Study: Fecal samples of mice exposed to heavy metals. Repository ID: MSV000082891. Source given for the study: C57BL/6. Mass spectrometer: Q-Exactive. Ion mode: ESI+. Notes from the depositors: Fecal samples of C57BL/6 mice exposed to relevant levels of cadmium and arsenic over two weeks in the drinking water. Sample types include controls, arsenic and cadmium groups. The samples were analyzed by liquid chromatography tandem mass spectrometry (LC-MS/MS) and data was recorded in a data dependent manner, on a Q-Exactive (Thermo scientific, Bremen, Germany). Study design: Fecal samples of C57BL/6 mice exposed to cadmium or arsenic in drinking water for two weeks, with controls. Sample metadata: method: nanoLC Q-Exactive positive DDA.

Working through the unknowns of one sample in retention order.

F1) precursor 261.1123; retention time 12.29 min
95.0499 254 "C6H7O+",
97.0656 84 "C6H9O+",
113.0604 84 "C6H9O2+",
115.0760 169 "C6H11O2+",
123.0810 914 "C8H11O+",
130.0657 181,
156.0939 97,
171.1174 306 "C13H15+",
189.1283 112 "C13H17O+",
199.1125 999 "C14H15O+",
215.1077 134 "C14H15O2+",
217.1231 283 "C14H17O2+",
243.0770 105,
261.1132 103 "C15H17O4+ precursor"
Annotation: Best ion formula, uncertain: C15H17O4+. A better scan would help confirm this.

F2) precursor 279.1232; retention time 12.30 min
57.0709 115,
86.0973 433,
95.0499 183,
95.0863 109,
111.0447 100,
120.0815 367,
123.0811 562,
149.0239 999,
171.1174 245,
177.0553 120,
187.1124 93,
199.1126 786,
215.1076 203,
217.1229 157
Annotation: Losses from the precursor: CH2O2 + H2O to 215.1076. Small ions: 171.1174 C13H15+, 123.0811 C8H11O+, 120.0815 C8H10N+, 111.0447 C6H7O2+, 95.0863 C7H11+, 95.0499 C6H7O+, 86.0973 C5H12N+.

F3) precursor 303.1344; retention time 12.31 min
70.0660 40 "C4H8N+",
72.0817 37 "C4H10N+",
84.0816 89 "C5H10N+",
86.0972 82 "C5H12N+",
110.0720 57,
116.0712 41 "C5H10NO2+",
120.0814 45 "C8H10N+",
131.0496 39 "C9H7O+",
155.0820 158 "C7H11N2O2+",
180.1024 67 "C10H14NO2+",
239.1712 59,
248.1767 50,
257.1819 116,
303.1349 999 "C16H19N2O4+ precursor"
Annotation: Best ion formula, uncertain: C16H19N2O4+.

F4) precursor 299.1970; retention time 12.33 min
70.0662 62 "C4H8N+",
72.0817 47 "C4H10N+",
82.0660 206 "C5H8N+",
84.0816 888 "C5H10N+",
86.0972 45 "C5H12N+",
107.0498 52 "C7H7O+",
110.0720 63,
130.0869 61 "C6H12NO2+",
152.1075 61 "C9H14NO+",
153.0916 46 "C9H13O2+",
217.1708 999 "C14H21N2+",
235.1813 910 "C14H23N2O+",
281.1872 212 "C15H25N2O3+"
Annotation: C15H27N2O4+; most likely C15H26N2O4 as [M+H]+. No structure assigned. Likely class: Carboxylic acids and derivatives. A better scan would help confirm this.

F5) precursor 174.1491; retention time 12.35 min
67.0552 69 "C5H7+",
69.0708 277 "C5H9+",
81.0707 216 "C6H9+",
93.0707 161 "C7H9+",
95.0863 112 "C7H11+",
97.0656 134 "C6H9O+",
97.1019 273 "C7H13+",
100.0765 76,
111.1175 125 "C8H15+",
121.1018 375 "C9H13+",
132.0450 84,
139.1122 651 "C9H15O+",
146.0605 999,
156.1389 171 "C9H18NO+"
Annotation: Best ion formula, uncertain: C9H20NO2+.
Candidates, with the chance of each: -Nonanolactone, CCCCCC1CCC(=O)O1 as [M+NH4]+: 0.07; 3-hydroxynonanamide, CCCCCCC(O)CC(N)=O as [M+H]+: 0.07; 4-hexyloxetan-2-one, CCCCCCC1CC(=O)O1 as [M+NH4]+: 0.04; not listed: 0.82

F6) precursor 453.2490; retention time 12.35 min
71.0501 77 "C4H7O+",
85.0656 815 "C5H9O+",
111.0447 87 "C6H7O2+",
119.0861 76 "C9H11+",
121.0654 77 "C8H9O+",
131.0861 415 "C10H11+",
145.1018 163 "C11H13+",
149.0967 354 "C10H13O+",
163.1123 186 "C11H15O+",
165.0916 79 "C10H13O2+",
167.1072 316 "C10H15O2+",
191.1073 786 "C12H15O2+",
209.1179 999 "C12H17O3+",
227.1285 267 "C12H19O4+"
Annotation: Best ion formula, uncertain: C24H37O8+.

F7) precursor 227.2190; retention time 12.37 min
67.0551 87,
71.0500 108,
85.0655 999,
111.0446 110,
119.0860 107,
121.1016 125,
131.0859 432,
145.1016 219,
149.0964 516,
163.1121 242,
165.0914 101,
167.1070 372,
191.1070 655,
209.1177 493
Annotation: No confident match or formula.

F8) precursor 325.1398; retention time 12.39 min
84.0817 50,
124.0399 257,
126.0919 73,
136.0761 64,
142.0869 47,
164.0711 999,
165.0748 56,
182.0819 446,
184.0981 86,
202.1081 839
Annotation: Formula candidates: C15H21N2O6+ (score 0.53, explains 91%). The first would be C15H20N2O6 as [M+H]+. Under C15H21N2O6+: assigned ions: 202.1081 C9H16NO4+, 184.0981 C9H14NO3+, 182.0819 C9H12NO3+, 164.0711 C9H10NO2+, 142.0869 C7H12NO2+, 136.0761 C8H10NO+, 126.0919 C7H12NO+, 124.0399 C6H6NO2+, 84.0817 C5H10N+.

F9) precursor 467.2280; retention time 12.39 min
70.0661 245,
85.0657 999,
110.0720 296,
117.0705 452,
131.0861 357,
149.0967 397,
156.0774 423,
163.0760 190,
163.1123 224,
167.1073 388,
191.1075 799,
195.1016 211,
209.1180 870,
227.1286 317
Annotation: Small ions: 156.0774 C6H10N3O2+, 149.0967 C10H13O+, 131.0861 C10H11+, 117.0705 C9H9+, 110.0720 C5H8N3+, 85.0657 C5H9O+, 70.0661 C4H8N+.

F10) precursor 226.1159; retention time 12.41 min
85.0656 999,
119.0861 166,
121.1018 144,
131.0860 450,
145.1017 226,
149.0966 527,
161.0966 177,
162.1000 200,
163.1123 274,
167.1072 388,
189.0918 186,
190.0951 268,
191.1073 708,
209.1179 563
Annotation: Composition C12H17O4+; not identified further. The selected precursor is its M+1 isotope peak.

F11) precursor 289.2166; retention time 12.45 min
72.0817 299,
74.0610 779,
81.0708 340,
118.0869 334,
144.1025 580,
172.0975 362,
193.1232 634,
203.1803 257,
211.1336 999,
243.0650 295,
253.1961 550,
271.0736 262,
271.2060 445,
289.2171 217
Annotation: Losses from the precursor: H2O to 271.2060, 2 H2O to 253.1961. Small ions: 81.0708 C6H9+, 74.0610 C3H8NO+, 72.0817 C4H10N+.

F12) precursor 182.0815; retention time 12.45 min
81.0708 48 "C6H9+",
109.1019 168,
113.9644 135,
119.0862 53,
121.1018 214,
122.1051 75,
123.0447 58 "C7H7O2+",
123.0811 77 "C8H11O+",
136.0762 460 "C8H10NO+",
137.0969 110,
141.9590 77,
164.0711 999 "C9H10NO2+",
165.0555 48 "C9H9O3+",
165.0916 79
Annotation: C9H12NO3+; most likely C9H11NO3 as [M+H]+. No structure assigned.

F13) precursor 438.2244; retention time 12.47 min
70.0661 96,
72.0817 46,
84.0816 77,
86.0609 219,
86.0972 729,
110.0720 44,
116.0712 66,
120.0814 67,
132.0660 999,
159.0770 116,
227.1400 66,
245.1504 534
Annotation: Formula candidates: C21H32N3O7+ (score 0.51, explains 97%). The first would be C21H31N3O7 as [M+H]+. Under C21H32N3O7+: main product ions: 245.1504 C11H21N2O4+, 227.1400 C11H19N2O3+, 159.0770 C6H11N2O3+, 132.0660 C5H10NO3+, 120.0814 C8H10N+, 116.0712 C5H10NO2+, 110.0720 C5H8N3+, 86.0972 C5H12N+, 86.0609 C4H8NO+, 84.0816 C5H10N+, 72.0817 C4H10N+, 70.0661 C4H8N+.

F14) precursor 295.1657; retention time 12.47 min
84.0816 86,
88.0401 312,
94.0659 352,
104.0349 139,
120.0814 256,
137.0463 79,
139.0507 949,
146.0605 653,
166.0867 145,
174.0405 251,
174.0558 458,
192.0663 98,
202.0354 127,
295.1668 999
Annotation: Formula candidates: C15H23N2O4+ (score 0.39, explains 78%). Small ions: 139.0507 C6H7N2O2+, 120.0814 C8H10N+, 104.0349 C3H6NO3+, 94.0659 C6H8N+, 88.0401 C3H6NO2+, 84.0816 C5H10N+.

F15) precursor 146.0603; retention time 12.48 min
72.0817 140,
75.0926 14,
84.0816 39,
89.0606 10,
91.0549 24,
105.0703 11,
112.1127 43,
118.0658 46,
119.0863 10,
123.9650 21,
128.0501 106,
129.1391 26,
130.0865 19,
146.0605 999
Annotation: Best ion formula, uncertain: C9H8NO+.

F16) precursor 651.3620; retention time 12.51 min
86.0972 258 "C5H12N+",
116.0712 329 "C5H10NO2+",
140.0711 329 "C7H10NO2+",
148.0762 340 "C9H10NO+",
229.1554 215 "C11H21N2O3+",
264.1241 365 "C14H18NO4+",
287.1400 193 "C16H19N2O3+",
311.1765 707 "C19H23N2O2+",
339.1716 478 "C20H23N2O3+",
341.1871 999 "C20H25N2O3+",
359.1978 908 "C20H27N2O4+",
369.1820 435 "C21H25N2O4+",
377.2083 263 "C20H29N2O5+",
387.1930 407 "C21H27N2O5+"
Annotation: Best ion formula, uncertain: C32H51N4O10+.

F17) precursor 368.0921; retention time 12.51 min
70.0660 84 "C4H8N+",
76.0224 124 "C2H6NS+",
76.0402 215 "C2H6NO2+",
86.0972 49 "C5H12N+",
116.0713 51 "C5H10NO2+",
118.0327 379 "C4H8NOS+",
146.0274 999 "C5H8NO2S+",
148.0397 515 "C8H6NO2+",
189.0335 66 "C6H9N2O3S+",
190.0982 197 "C10H12N3O+",
191.1015 58,
213.1241 102,
306.1458 91,
350.2364 52
Annotation: C15H18N3O6S+; most likely C15H17N3O6S as [M+H]+. No structure assigned.
Candidates for C15H17N3O6S [M+H]+, with the chance of each: CC(=O)NC(CSC(=O)c1ccccc1NC=O)C(=O)NCC(=O)O (in silico): 0.12; not listed: 0.88

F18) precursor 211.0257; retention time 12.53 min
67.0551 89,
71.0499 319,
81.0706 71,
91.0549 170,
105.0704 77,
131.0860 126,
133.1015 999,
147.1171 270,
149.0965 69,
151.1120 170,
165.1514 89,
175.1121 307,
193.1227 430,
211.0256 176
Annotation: Small ions: 91.0549 C7H7+, 71.0499 C4H7O+, 67.0551 C5H7+.

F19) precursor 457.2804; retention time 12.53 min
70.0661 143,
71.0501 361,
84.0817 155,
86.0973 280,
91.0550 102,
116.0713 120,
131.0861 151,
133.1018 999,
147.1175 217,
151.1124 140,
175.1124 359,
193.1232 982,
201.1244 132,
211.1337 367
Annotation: Small ions: 151.1124 C10H15O+, 147.1175 C11H15+, 133.1018 C10H13+, 131.0861 C10H11+, 116.0713 C5H10NO2+, 91.0550 C7H7+, 86.0973 C5H12N+, 84.0817 C5H10N+, 71.0501 C4H7O+, 70.0661 C4H8N+.

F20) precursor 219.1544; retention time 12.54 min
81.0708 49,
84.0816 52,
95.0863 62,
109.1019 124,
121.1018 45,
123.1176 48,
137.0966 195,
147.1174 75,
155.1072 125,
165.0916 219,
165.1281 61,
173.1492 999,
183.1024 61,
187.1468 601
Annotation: Losses from the precursor: CH2O2 to 173.1492. Small ions: 84.0816 C5H10N+.

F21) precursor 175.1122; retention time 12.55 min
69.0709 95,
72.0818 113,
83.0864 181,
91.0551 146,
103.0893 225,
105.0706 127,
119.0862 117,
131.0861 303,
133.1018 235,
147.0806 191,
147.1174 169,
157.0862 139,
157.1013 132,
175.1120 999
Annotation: Losses from the precursor: H2O to 157.1013, CO to 147.1174, C2H4 to 147.0806, C2H2O to 133.1018. Small ions: 147.1174 C11H15+, 133.1018 C10H13+, 131.0861 C10H11+, 119.0862 C9H11+, 105.0706 C8H9+, 91.0551 C7H7+, 83.0864 C6H11+, 69.0709 C5H9+.

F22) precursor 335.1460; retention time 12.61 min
70.0661 52 "C4H8N+",
84.0816 450 "C5H10N+",
86.0973 40 "C5H12N+",
101.0426 49 "C5H9S+",
110.0720 45,
130.0868 80 "C6H12NO2+",
147.1131 51 "C6H15N2O2+",
161.0458 156 "C7H13S2+",
189.0408 999 "C8H13OS2+",
272.1146 240 "C13H22NOS2+",
335.1466 228 "C14H27N2O3S2+ precursor"
Annotation: [M+H]+ of C14H26N2O3S2, probably Lipoyllysine, NC(CCCCNC(=O)CCCCC1CCSS1)C(=O)O. Likely class: Dithiolanes.
Candidates for C14H26N2O3S2 [M+H]+, with the chance of each: Lipoyllysine, NC(CCCCNC(=O)CCCCC1CCSS1)C(=O)O: 0.70; 6-amino-2-[5-(dithiolan-3-yl)pentanoylamino]hexanoic acid, NCCCCC(NC(=O)CCCCC1CCSS1)C(=O)O: 0.04; not listed: 0.26

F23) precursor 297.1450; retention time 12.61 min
84.0816 249 "C5H10N+",
100.0764 370 "C5H10NO+",
120.0814 176 "C8H10N+",
134.0970 999 "C9H12N+",
163.0873 144 "C9H11N2O+",
175.0873 406 "C10H11N2O+",
192.1026 986 "C11H14NO2+",
197.1293 372 "C10H17N2O2+",
209.1296 142 "C11H17N2O2+",
239.1398 457 "C12H19N2O3+",
251.1396 190 "C13H19N2O3+",
255.1348 174 "C12H19N2O4+",
279.1360 185 "C14H19N2O4+",
297.1442 189 "C14H21N2O5+ precursor"
Annotation: Best ion formula, uncertain: C14H21N2O5+. This spectrum alone may not be enough to confirm it.

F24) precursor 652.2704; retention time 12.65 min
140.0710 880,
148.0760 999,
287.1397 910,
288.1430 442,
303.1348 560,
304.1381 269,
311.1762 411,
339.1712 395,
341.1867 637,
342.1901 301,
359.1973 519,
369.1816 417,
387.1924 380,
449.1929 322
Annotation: Formula candidates: C34H42N3O8S+ (score 0.10, explains 100%). Losses from the precursor: C8H13NO5 to 449.1929.

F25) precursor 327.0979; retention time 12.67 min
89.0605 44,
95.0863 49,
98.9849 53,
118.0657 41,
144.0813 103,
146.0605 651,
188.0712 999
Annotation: Formula candidates: C17H15N2O5+ (score 0.52, explains 87%). The first would be C17H14N2O5 as [M+H]+. Under C17H15N2O5+: assigned ions: 188.0712 C11H10NO2+, 146.0605 C9H8NO+, 144.0813 C10H10N+, 118.0657 C8H8N+.

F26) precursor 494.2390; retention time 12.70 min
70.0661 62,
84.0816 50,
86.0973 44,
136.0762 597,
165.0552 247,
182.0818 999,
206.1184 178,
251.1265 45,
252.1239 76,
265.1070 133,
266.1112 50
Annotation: Small ions: 136.0762 C8H10NO+, 84.0816 C5H10N+, 70.0661 C4H8N+.

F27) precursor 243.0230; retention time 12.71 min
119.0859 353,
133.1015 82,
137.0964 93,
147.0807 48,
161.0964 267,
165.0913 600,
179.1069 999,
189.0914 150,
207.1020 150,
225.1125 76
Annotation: Not annotated.

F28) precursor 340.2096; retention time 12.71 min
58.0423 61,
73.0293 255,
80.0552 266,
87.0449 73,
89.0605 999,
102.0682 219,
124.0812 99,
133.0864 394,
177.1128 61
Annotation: Small ions: 133.0864 C6H13O3+, 89.0605 C4H9O2+, 87.0449 C4H7O2+, 73.0293 C3H5O2+.

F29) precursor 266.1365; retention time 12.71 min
85.0292 46 "C4H5O2+",
100.0764 51 "C5H10NO+",
112.1128 51 "C7H14N+",
121.0655 51 "C8H9O+",
123.0815 44 "C8H11O+",
129.1392 92,
137.0463 59,
162.0191 120,
191.0347 254,
220.0611 52,
220.1344 41,
225.0918 79,
248.1265 999 "C12H19NNaO3+",
266.1382 193 "C12H21NNaO4+ precursor"
Annotation: Best ion formula, uncertain: C12H21NNaO4+. This ion alone may not settle the call.
